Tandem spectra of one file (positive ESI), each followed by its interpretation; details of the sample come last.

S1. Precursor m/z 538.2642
105.0335;1.000 [C7H5O+],187.1116;0.060 [C13H15O+],215.1069;0.071 [C14H15O2+],247.1326;0.064 [C15H19O3+],275.1273;0.079 [C16H19O4+],307.1534;0.101 [C17H23O5+],399.2009;0.049 [C20H31O8+ (C7H9NO2 lost)],411.2525;0.041 [C26H35O4+ (CH5NO6 lost)],439.2477;0.058,471.2744;0.048,538.2698;0.131 [precursor]
Tentative composition C27H40NO10+. Retention time: 319 s.

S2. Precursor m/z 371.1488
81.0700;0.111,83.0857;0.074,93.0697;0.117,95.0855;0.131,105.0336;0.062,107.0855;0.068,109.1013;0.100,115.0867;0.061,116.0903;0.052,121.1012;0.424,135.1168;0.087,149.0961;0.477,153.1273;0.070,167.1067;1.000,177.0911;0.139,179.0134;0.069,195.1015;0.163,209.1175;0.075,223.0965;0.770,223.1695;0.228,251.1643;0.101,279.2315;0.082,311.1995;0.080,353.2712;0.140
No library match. Ranked ion formulas (unconfirmed): C21H23O6+ (83% of fragment height). Under C21H23O6+: assigned ions: 223.0965 C12H15O4+, 209.1175 C12H17O3+, 195.1015 C11H15O3+, 177.0911 C11H13O2+, 167.1067 C10H15O2+, 153.1273 C10H17O+, 149.0961 C10H13O+, 135.1168 C10H15+, 121.1012 C9H13+, 109.1013 C8H13+, 107.0855 C8H11+, 105.0336 C7H5O+, 95.0855 C7H11+, 93.0697 C7H9+, 83.0857 C6H11+, 81.0700 C6H9+. Retention time: 315 s.

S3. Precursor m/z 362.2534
113.0596;0.252 [C6H9O2+],123.1168;0.309 [C9H15+],133.1011;0.114 [C10H13+],138.0914;0.132 [C8H12NO+],151.1118;0.626 [C10H15O+],156.1020;0.157 [C8H14NO2+],169.1225;0.110 [C10H17O2+ (C8H19NO4 lost)],179.1067;0.867 [C11H15O2+ (C7H21NO4 lost)],183.1380;1.000 [C11H19O2+ (C7H17NO4 lost)],193.1222;0.165 [C12H17O2+ (C6H19NO4 lost)],197.1171;0.262 [C11H17O3+ (C7H19NO3 lost)],211.1328;0.456,215.1282;0.120 [C11H19O4+ (C7H17NO2 lost)],225.1122;0.263,225.1850;0.254 [C14H25O2+ (C4H11NO4 lost)],229.1437;0.117 [C12H21O4+ (C6H15NO2 lost)],232.1333;0.055,243.1591;0.451 [C13H23O4+ (C5H13NO2 lost)],250.1437;0.041,253.1795;0.118 [C15H25O3+ (C3H11NO3 lost)],257.1384;0.059,271.1541;0.309,285.2057;0.666 [C16H29O4+ (C2H7NO2 lost)],306.0792;0.229,313.2003;0.495 [C17H29O5+ (CH7NO lost)]
Tentative composition C18H36NO6+. Retention time: 322 s.

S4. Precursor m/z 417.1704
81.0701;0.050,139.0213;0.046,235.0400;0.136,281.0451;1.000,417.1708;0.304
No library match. Formula: undetermined. Retention time: 315 s.

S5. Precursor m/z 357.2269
79.0544;0.061 [C6H7+],81.0700;0.132 [C6H9+],83.0857;0.105 [C6H11+],93.0699;0.102 [C7H9+],95.0856;0.199 [C7H11+],97.1012;0.093 [C7H13+],105.0335;1.000 [C7H5O+],107.0854;0.119 [C8H11+],109.1012;0.141 [C8H13+],117.0697;0.124 [C9H9+],121.1011;0.300 [C9H13+],127.0757;0.063 [C7H11O2+],133.0648;0.076 [C9H9O+],135.1167;0.173 [C10H15+],147.1163;0.069 [C11H15+],149.1326;0.084 [C11H17+],159.1169;0.071 [C12H15+ (C7H18O6 lost)],163.1116;0.084 [C11H15O+ (C8H18O5 lost)],181.0647;0.274 [C13H9O+ (C6H24O5 lost)],187.1116;0.070 [C13H15O+ (C6H18O5 lost)],187.1480;0.202 [C14H19+ (C5H14O6 lost)],191.1066;0.111 [C12H15O2+ (C7H18O4 lost)],205.1586;0.138 [C14H21O+ (C5H12O5 lost)],209.1169;0.191 [C12H17O3+ (C7H16O3 lost)],215.1434;0.125,233.1539;0.227,247.2413;0.105,265.1797;0.485 [C16H25O3+ (C3H8O3 lost)],265.2520;0.130,269.1902;0.060,275.1646;0.059 [C17H23O3+ (C2H10O3 lost)],293.1743;0.547 [C17H25O4+ (C2H8O2 lost)],297.1842;0.104,339.1611;0.080,339.2337;0.073,339.2887;0.091
Tentative composition C19H33O6+. Retention time: 318 s.

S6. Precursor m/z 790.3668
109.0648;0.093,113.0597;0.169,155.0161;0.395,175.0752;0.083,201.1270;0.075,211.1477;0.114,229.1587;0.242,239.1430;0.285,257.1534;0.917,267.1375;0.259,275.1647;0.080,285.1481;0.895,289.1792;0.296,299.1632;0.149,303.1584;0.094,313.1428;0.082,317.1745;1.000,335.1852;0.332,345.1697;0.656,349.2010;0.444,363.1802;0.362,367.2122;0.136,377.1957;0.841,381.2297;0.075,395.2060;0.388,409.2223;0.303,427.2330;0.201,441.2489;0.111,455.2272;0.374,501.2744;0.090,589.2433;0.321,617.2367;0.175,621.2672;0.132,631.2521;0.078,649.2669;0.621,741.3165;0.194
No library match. Formula: undetermined. Small ions: 113.0597 C6H9O2+, 109.0648 C7H9O+. Retention time: 324 s.

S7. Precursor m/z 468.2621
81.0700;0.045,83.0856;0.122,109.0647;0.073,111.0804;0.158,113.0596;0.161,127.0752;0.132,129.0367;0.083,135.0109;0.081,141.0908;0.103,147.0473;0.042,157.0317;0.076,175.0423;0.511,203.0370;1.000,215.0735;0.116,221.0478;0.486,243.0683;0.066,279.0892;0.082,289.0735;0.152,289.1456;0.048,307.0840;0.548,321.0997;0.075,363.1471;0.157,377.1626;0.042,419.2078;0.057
Tentative composition C27H40ClNNaO2+. Another ion of the same compound would help confirm this. Retention time: 318 s.

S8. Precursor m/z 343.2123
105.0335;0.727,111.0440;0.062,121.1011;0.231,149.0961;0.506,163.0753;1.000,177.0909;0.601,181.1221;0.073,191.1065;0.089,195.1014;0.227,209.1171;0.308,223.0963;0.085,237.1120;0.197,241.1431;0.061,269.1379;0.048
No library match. Ranked ion formulas (unconfirmed): C18H31O6+ (87% of fragment height). Small ions: 149.0961 C10H13O+, 121.1011 C9H13+, 111.0440 C6H7O2+. Retention time: 320 s.

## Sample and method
Source: Homo sapiens
Mass spectrometer: Q Exactive
Sample metadata: extract: methanol-water (1:1); method: C18 reverse phase, ESI positive, Q Exactive; material: tooth powder; clinical group: no disease reported
Title: phase2 1000 teeth
